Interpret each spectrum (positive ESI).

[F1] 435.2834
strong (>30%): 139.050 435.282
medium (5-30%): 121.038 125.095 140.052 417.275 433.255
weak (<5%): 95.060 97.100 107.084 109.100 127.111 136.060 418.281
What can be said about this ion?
Likely formula C24H38N2O5 ([M+H]+, ion C24H39N2O5+). tR 5.1 min.
Peak formulas, by exact mass: 97.100: C7H13+ | 121.038: C6H5N2O+ | 125.095: C8H13O+ | 127.111: C8H15O+ | 139.050: C6H7N2O2+ | 417.275: C24H37N2O4+ | 435.282: precursor
Ranked candidates for C24H38N2O5 [M+H]+: O=C(O)CCCCCCCCCCCCCCCCC(=O)Nc1ncccc1C(=O)O (in silico) 11% | none of these 89%

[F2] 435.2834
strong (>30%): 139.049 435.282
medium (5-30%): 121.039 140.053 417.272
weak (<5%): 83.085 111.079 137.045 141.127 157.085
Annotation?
Likely formula C24H38N2O5 ([M+H]+, ion C24H39N2O5+). This scan alone may not settle the call. tR 5.2 min.
Peak formulas, by exact mass: 121.039: C6H5N2O+ | 139.049: C6H7N2O2+ | 417.272: C24H37N2O4+ | 435.282: precursor

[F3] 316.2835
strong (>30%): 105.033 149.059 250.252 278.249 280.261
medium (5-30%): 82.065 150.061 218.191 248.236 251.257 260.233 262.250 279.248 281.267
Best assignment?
Likely formula C18H37NO3 ([M+H]+, ion C18H38NO3+). tR 5.2 min.

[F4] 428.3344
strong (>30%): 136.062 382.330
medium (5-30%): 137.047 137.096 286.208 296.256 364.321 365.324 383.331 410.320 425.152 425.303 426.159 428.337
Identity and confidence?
Tentative composition C24H46NO5+. This scan alone may not settle the call. tR 5.2 min.
Peak formulas, by exact mass: 136.062: C4H10NO4+ | 137.096: C9H13O+ | 296.256: C18H34NO2+ | 364.321: C23H42NO2+ | 382.330: C23H44NO3+ | 428.337: precursor

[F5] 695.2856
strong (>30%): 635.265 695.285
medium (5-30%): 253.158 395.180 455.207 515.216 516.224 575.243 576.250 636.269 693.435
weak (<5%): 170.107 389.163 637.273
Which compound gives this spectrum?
Tentative composition C32H48NaO15+. tR 5.3 min.
Peak formulas, by exact mass: 395.180: C22H28NaO5+ | 515.216: C24H35O12+ | 635.265: C30H44NaO13+ | 695.285: precursor

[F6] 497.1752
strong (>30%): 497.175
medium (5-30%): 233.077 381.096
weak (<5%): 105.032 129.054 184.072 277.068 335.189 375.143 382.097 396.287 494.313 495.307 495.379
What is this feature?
Likely formula C25H30O9 ([M+Na]+, ion C25H30NaO9+). Likely class: Benzene and substituted derivatives. tR 5.4 min.
Peak formulas, by exact mass: 233.077: C11H14NaO4+ | 381.096: C19H18NaO7+ | 497.175: precursor

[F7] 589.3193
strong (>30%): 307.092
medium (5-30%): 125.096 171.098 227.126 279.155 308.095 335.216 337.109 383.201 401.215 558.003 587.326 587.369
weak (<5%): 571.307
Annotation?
Ion formula C29H49O12+; adduct and structure open. This scan alone may not settle the call. Some main peaks are unassigned, so the spectrum may be mixed. tR 5.4 min.

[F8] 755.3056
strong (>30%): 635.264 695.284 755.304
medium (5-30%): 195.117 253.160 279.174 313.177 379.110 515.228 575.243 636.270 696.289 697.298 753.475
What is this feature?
Tentative composition C34H52NaO17+. tR 5.4 min.
Peak formulas, by exact mass: 195.117: C15H15+ | 253.160: C18H21O+ | 575.243: C28H40NaO11+ | 695.284: C32H48NaO15+ | 755.304: precursor

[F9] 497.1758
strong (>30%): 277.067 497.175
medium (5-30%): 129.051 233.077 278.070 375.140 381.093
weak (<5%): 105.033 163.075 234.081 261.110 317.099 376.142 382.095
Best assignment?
Likely formula C25H30O9 ([M+Na]+, ion C25H30NaO9+). Likely class: Benzene and substituted derivatives. tR 5.5 min.
Peak formulas, by exact mass: 105.033: C7H5O+ | 129.051: C4H10NaO3+ | 233.077: C11H14NaO4+ | 381.093: C19H18NaO7+ | 497.175: precursor

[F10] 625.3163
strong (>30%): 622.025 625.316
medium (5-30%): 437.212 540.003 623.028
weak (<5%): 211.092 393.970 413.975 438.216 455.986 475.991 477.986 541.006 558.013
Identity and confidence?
Tentative composition C30H50NaO12+. This ion alone may not settle the call. Some main peaks are unassigned, so the spectrum may be mixed. tR 5.5 min.

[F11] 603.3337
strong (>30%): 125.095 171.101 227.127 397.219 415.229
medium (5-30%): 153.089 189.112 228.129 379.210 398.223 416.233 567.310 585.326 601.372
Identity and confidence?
Tentative composition C30H51O12+. tR 5.5 min.
Peak formulas, by exact mass: 125.095: C8H13O+ | 153.089: C9H13O2+ | 171.101: C9H15O3+ | 189.112: C9H17O4+ | 227.127: C12H19O4+ | 379.210: C21H31O6+ | 397.219: C21H33O7+ | 415.229: C21H35O8+ | 567.310: C30H47O10+ | 585.326: C30H49O11+

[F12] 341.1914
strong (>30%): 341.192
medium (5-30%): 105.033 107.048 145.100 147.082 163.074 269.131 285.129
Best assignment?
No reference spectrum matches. Candidate ion formulas, none certain: C17H29N2O3S+ (score 0.11, explains 100%). Losses from the precursor: C4H8 to 285.129. tR 5.7 min.

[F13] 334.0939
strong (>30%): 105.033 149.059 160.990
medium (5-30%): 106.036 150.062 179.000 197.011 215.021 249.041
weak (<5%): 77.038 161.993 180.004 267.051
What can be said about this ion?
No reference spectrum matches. Candidate ion formulas, none certain: C15H17N3O4P+ (score 0.10, explains 95%). tR 5.8 min.

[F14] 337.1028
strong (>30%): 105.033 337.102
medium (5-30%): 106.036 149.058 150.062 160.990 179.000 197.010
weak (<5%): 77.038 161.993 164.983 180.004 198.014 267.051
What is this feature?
[M+Na]+ of C18H18O5, probably Diethylene glycol dibenzoate, O=C(OCCOCCOC(=O)c1ccccc1)c1ccccc1. Likely class: Benzene and substituted derivatives. tR 5.8 min.
Peak formulas, by exact mass: 105.033: C7H5O+ benzoyl | 337.102: precursor
Ranked candidates for C18H18O5 [M+Na]+: Diethylene glycol dibenzoate, O=C(OCCOCCOC(=O)c1ccccc1)c1ccccc1 85% | none of these 15%

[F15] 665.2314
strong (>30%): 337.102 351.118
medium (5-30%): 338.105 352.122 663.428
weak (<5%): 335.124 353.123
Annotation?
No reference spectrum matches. Candidate ion formulas, none certain: C28H41O18+ (score 0.23, explains 90%). tR 6.1 min.

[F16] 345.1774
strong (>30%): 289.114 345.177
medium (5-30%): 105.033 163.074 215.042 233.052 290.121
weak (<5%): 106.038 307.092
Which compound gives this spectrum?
Likely formula C15H31O5P ([M+Na]+, ion C15H31NaO5P+). Likely class: Organic phosphonic acids and derivatives. This scan alone may not settle the call. tR 6.2 min.
Peak formulas, by exact mass: 215.042: C7H13NaO4P+ | 233.052: C7H15NaO5P+ | 289.114: C11H23NaO5P+ | 345.177: precursor
Ranked candidates for C15H31O5P [M+Na]+: butyl 3-dibutoxyphosphorylpropanoate, CCCCOC(=O)CCP(=O)(OCCCC)OCCCC 33% | butyl 2-dibutoxyphosphorylpropanoate, CCCCOC(=O)C(C)P(=O)(OCCCC)OCCCC 5% | none of these 62%

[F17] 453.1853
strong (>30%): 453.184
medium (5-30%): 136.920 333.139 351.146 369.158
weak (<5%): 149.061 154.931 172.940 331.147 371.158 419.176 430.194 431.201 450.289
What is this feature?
Tentative composition C24H30NaO7+. This scan alone may not settle the call. tR 6.4 min.

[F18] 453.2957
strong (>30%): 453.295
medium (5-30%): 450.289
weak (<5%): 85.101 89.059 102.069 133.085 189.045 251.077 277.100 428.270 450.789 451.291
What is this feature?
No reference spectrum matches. No confident formula. By mass alone: 89.059 C4H9O2+, 85.101 C6H13+. Commonly read as 89.059 (polyethylene glycol unit), though other structures fit. tR 6.8 min.

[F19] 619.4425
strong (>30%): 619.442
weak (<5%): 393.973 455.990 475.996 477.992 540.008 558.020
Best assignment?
Tentative composition C31H64NaO10+. This ion alone may not settle the call. tR 6.9 min.

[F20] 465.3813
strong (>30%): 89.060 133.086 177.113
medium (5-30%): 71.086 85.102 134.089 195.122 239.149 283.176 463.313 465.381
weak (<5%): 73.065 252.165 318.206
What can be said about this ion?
Tentatively CCCCCCCCCCCCCOCCOCCOCCOCCOCCOCCO or a related isomer (C25H52O7, [M+H]+). Likely class: Organooxygen compounds. tR 7.0 min.
Peak formulas, by exact mass: 71.086: C5H11+ | 73.065: C4H9O+ | 85.102: C6H13+ | 195.122: C8H19O5+ | 239.149: C10H23O6+ | 283.176: C12H27O7+ | 465.381: precursor
Ranked candidates for C25H52O7 [M+H]+: CCCCCCCCCCCCCOCCOCCOCCOCCOCCOCCO 42% | CC(C)CCCCCCCCCCOCCOCCOCCOCCOCCOCCO 5% | none of these 53%

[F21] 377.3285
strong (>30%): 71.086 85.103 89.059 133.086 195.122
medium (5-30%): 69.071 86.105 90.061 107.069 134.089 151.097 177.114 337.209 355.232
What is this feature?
Likely formula C21H44O5 ([M+H]+, ion C21H45O5+). tR 7.0 min.
Peak formulas, by exact mass: 69.071: C5H9+ | 71.086: C5H11+ | 107.069: C4H11O3+ | 151.097: C6H15O4+ | 195.122: C8H19O5+
Ranked candidates for C21H44O5 [M+H]+: 2-[2-[2-(2-tridecoxyethoxy)ethoxy]ethoxy]ethanol, CCCCCCCCCCCCCOCCOCCOCCOCCO 44% | none of these 56%

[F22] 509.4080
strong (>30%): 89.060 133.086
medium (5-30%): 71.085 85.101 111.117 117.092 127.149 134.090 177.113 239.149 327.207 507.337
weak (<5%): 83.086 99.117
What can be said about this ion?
Likely formula C27H56O8 ([M+H]+, ion C27H57O8+). This scan alone may not settle the call. tR 7.0 min.
Peak formulas, by exact mass: 71.085: C5H11+ | 83.086: C6H11+ | 85.101: C6H13+ | 99.117: C7H15+ | 111.117: C8H15+ | 117.092: C6H13O2+ | 127.149: C9H19+ | 239.149: C10H23O6+
Ranked candidates for C27H56O8 [M+H]+: CCCCCCCCCCCCCOCCOCCOCCOCCOCCOCCOCCO 14% | CCCCCCCCCCCC(C)OCCOCCOCCOCCOCCOCCOCCO (in silico) 6% | CC(C)CCCCCCCCCCOCCOCCOCCOCCOCCOCCOCCO 3% | none of these 77%

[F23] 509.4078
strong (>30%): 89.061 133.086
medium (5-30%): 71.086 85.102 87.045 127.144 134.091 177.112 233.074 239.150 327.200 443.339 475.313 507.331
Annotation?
Tentative composition C27H57O8+. tR 7.0 min.
Peak formulas, by exact mass: 71.086: C5H11+ | 85.102: C6H13+ | 87.045: C4H7O2+ | 239.150: C10H23O6+ | 327.200: C14H31O8+ | 443.339: C25H47O6+
Ranked candidates for C27H56O8 [M+H]+: CCCCCCCCCCCCCOCCOCCOCCOCCOCCOCCOCCO 20% | CC(C)CCCCCCCCCCOCCOCCOCCOCCOCCOCCOCCO 4% | none of these 76%

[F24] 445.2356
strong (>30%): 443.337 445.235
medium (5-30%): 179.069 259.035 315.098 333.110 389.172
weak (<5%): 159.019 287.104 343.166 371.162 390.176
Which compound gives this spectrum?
Tentative composition C20H39NaO7P+. This scan alone may not settle the call. tR 7.1 min.

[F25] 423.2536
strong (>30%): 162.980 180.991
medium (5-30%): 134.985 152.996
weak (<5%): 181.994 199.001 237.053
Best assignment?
[M+H]+ of C20H39O7P; best candidate, uncertain: dibutyl 2-dibutoxyphosphorylbutanedioate, CCCCOC(=O)CC(C(=O)OCCCC)P(=O)(OCCCC)OCCCC. This scan alone may not settle the call. tR 7.1 min.
Peak formulas, by exact mass: 134.985: C3H4O4P+ | 152.996: C3H6O5P+ | 162.980: C4H4O5P+ | 180.991: C4H6O6P+
Ranked candidates for C20H39O7P [M+H]+: dibutyl 2-dibutoxyphosphorylbutanedioate, CCCCOC(=O)CC(C(=O)OCCCC)P(=O)(OCCCC)OCCCC 58% | none of these 42%

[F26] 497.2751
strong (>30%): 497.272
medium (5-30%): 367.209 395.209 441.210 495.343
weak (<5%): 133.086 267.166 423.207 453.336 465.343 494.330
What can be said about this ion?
Tentative composition C24H42NaO9+. This ion alone may not settle the call. tR 7.3 min.

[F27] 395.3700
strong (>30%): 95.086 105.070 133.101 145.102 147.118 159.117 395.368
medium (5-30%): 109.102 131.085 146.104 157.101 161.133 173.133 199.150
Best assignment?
Tentative composition C29H47+. Likely class: Steroids and steroid derivatives. tR 7.4 min.
Peak formulas, by exact mass: 95.086: C7H11+ | 105.070: C8H9+ | 109.102: C8H13+ | 131.085: C10H11+ | 133.101: C10H13+ | 145.102: C11H13+ | 147.118: C11H15+ | 157.101: C12H13+ | 159.117: C12H15+ | 161.133: C12H17+ | 173.133: C13H17+ | 199.150: C15H19+ | 395.368: precursor
Ranked candidates: Ikshusterol, CCC(CCC(C)C1CCC2C3C(O)C=C4CC(O)CCC4(C)C3CCC12C)C(C)C as [M+H-2H2O]+ 19% | Stigmast-4-ene-3,6-diol, CCC(CCC(C)C1CCC2C3CC(O)C4=CC(O)CCC4(C)C3CCC12C)C(C)C as [M+H-2H2O]+ 4% | CCC(CCC(C)C1CCC2C3C=CC4=CC=CCC4(C)C3CCC12C)C(C)C as [M+H]+ 4% | none of these 73%

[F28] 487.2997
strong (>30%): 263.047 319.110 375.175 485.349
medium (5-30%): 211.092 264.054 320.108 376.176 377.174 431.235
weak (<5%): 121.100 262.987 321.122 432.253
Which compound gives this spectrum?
[M+H]+ of C29H43O4P; best candidate, uncertain: CC(C)(C)c1cc2c(c(C(C)(C)C)c1)OP(=O)(O)Oc1c(cc(C(C)(C)C)cc1C(C)(C)C)C2. tR 7.5 min.
Peak formulas, by exact mass: 319.110: C17H20O4P+ | 375.175: C21H28O4P+ | 431.235: C25H36O4P+
Ranked candidates for C29H43O4P [M+H]+: CC(C)(C)c1cc2c(c(C(C)(C)C)c1)OP(=O)(O)Oc1c(cc(C(C)(C)C)cc1C(C)(C)C)C2 57% | none of these 43%

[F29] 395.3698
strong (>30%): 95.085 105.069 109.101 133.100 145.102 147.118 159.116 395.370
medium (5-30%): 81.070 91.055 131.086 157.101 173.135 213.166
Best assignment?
Tentative composition C29H47+. Likely class: Steroids and steroid derivatives. tR 7.5 min.
Peak formulas, by exact mass: 81.070: C6H9+ | 91.055: C7H7+ | 95.085: C7H11+ | 105.069: C8H9+ | 109.101: C8H13+ | 131.086: C10H11+ | 133.100: C10H13+ | 145.102: C11H13+ | 147.118: C11H15+ | 157.101: C12H13+ | 159.116: C12H15+ | 395.370: precursor
Ranked candidates: Ikshusterol, CCC(CCC(C)C1CCC2C3C(O)C=C4CC(O)CCC4(C)C3CCC12C)C(C)C as [M+H-2H2O]+ 19% | Stigmast-4-ene-3,6-diol, CCC(CCC(C)C1CCC2C3CC(O)C4=CC(O)CCC4(C)C3CCC12C)C(C)C as [M+H-2H2O]+ 4% | CCC(CCC(C)C1CCC2C3C=CC4=CC=CCC4(C)C3CCC12C)C(C)C as [M+H]+ 4% | none of these 73%

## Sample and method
Species: Homo sapiens
Instrument: maXis
Run details: method: C18 RP-UHPLC, positive, Bruker maXis Impact; treatment: before probiotic supplement; clinical group: pregnant; material: rectal swab
Study: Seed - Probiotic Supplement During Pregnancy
